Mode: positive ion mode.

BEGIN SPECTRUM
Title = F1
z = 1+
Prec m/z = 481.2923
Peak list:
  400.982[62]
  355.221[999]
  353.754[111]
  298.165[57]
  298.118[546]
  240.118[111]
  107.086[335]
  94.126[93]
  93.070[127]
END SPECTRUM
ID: Best ion formula, uncertain: C28H42NaO5+. This scan alone may not settle the call. RT 15.0 min.

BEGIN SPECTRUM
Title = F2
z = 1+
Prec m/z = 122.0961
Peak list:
  107.057[87]
  106.063[551]
  82.061[41]
  79.053[263]
  78.033[213] C5H4N+ (C3H8 lost)
  77.038[999] C6H5+ (C2H7N lost)
  65.038[285] C5H5+ (C3H7N lost)
  62.929[48]
  53.038[554] C4H5+ (C4H7N lost)
  41.037[123]
END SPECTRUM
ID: Composition C8H12N+; not identified further. This scan alone may not settle the call. RT 15.4 min.

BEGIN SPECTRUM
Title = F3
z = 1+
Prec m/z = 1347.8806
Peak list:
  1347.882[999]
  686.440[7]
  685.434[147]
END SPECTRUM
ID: Composition C84H126NaO8P2+; not identified further. Another ion of the same compound would help confirm this. RT 16.2 min.

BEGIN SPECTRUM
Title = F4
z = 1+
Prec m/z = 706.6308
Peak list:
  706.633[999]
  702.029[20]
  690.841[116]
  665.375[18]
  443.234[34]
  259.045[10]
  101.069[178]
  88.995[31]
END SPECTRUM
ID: Composition C42H85NNaO5+; not identified further. Another ion of the same compound would help confirm this. RT 16.5 min.

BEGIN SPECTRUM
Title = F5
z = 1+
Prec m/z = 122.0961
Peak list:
  122.096[999] precursor
  107.073[42] C7H9N+•
  80.049[100] C5H6N+ (C3H6 lost)
  79.053[248]
  65.037[152]
  55.053[356] C4H7+ (C4H5N lost)
END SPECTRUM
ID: C8H12N+; most likely C8H11N as [M+H]+. No structure assigned. Likely class: Pyridines and derivatives. RT 16.5 min.
Structure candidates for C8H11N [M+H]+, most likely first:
- 2,4,6-Trimethylpyridine, Cc1cc(C)nc(C)c1, p=0.23
- 2,3,6-trimethylpyridine, Cc1ccc(C)c(C)n1, p=0.05
- none of these, p=0.72

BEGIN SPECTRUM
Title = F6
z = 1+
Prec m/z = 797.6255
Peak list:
  797.626[999] precursor
  625.514[370]
  604.537[456]
  515.566[41]
  515.367[458] C30H52NaO5+
  513.355[84] C30H50NaO5+
  195.096[309]
  155.105[228] C7H16NaO2+
  109.099[258]
  95.085[420] C7H11+
END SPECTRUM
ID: Best ion formula, uncertain: C48H86NaO7+. RT 16.9 min.

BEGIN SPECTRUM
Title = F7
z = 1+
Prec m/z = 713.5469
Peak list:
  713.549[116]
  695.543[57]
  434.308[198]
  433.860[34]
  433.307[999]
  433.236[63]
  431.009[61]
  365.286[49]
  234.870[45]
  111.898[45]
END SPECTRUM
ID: Best ion formula, uncertain: C46H74NaO4+. Likely class: Steroids and steroid derivatives. RT 17.1 min.
Structure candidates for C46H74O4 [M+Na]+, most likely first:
- CCCCCC=CCC=CCCCCCCCC(=O)OC1CCC2(C)C3CCC4(C)C(C(C)C=CC(C)C(C)C)CCC4C34C=CC2(C1)OO4, p=0.30
- Erinarol B, CCCCCC=CCC=CCCCCCCCC(=O)OC1C2=C3CCC(C(C)C=CC(C)C(C)C)C3(C)CCC2C2(C)CCC(O)CC23OC13, p=0.06
- CCCCCC=CCC=CCCCCCCCC(=O)OC1CCC2(C)C3CCC4(C)C(CCC4C(C)C=CC(C)C(C)C)C3=CC(=O)C2(O)C1 (in silico), p=0.03
- none of these, p=0.61

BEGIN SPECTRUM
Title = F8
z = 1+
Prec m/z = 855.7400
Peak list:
  855.741[999] precursor
  605.539[55]
  599.494[66]
  577.520[57]
  551.502[559] C35H67O4+
  436.176[37]
  247.243[96]
  129.987[240]
  81.069[43] C6H9+
  67.053[104]
END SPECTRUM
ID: Best ion formula, uncertain: C53H100NaO6+. RT 18.4 min.

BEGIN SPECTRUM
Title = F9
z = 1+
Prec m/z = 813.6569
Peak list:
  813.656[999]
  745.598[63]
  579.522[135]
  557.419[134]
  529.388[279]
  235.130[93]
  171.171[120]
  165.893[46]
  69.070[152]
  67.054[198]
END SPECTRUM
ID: Fragments with one fitting formula: 69.070 C5H9+, 67.054 C5H7+. No formula scored well. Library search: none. RT 18.4 min.

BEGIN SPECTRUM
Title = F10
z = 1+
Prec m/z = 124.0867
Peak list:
  124.086[999] precursor
  107.084[47]
  107.060[92] C6H7N2+ (NH3 lost)
  94.064[34]
  83.060[746] C4H7N2+ (C2H3N lost)
  79.053[74]
  68.004[35]
  66.032[43]
  43.017[40]
  42.032[696]
END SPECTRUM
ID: Composition C6H10N3+; not identified further. This scan alone may not settle the call. RT 18.8 min.

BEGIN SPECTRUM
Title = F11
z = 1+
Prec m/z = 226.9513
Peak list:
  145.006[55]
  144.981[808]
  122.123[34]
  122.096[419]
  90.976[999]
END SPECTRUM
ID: Likely inorganic or metal-containing ion. RT 18.8 min.

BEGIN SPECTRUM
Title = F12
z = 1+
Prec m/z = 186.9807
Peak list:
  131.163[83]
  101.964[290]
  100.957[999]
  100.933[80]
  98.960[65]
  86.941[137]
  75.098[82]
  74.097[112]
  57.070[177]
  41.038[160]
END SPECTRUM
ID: No formula scored well. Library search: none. RT 18.9 min.

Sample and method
Sample origin: Aspergillus section Flavi
MS platform: Agilent Quadrupole Time-of-Flight LC/MS
Sample metadata: extract: isopropanol:ethyl acetate (1:3) with 1% formic acid; material: agar culture plugs; medium: Czapek yeast agar (CYA); time: 7 days
Data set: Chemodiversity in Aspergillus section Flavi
